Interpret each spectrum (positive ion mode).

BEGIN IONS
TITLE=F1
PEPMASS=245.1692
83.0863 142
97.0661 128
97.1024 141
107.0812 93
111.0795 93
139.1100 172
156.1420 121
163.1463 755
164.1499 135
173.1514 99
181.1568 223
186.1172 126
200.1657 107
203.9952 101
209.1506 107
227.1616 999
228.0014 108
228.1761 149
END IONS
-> By mass alone: 97.1024 C7H13+, 83.0863 C6H11+. RT = 276 s

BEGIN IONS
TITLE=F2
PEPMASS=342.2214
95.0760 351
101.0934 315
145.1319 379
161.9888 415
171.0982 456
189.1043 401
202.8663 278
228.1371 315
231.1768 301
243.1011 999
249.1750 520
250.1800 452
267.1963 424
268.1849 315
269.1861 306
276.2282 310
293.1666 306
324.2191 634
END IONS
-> Unassigned. RT = 269 s

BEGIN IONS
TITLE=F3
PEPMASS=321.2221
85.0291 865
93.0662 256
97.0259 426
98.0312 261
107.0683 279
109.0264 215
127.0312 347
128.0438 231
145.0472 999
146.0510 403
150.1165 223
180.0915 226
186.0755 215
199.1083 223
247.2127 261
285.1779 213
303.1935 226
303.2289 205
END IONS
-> By mass alone: 107.0683 C4H11O3+, 85.0291 C4H5O2+. RT = 275 s

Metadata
Species: Homo sapiens
MS platform: maXis
Preparation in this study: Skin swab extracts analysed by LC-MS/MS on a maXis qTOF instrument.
This injection: material: skin swab extract
Title: skin swabs
Tags: skin swabs, lesions
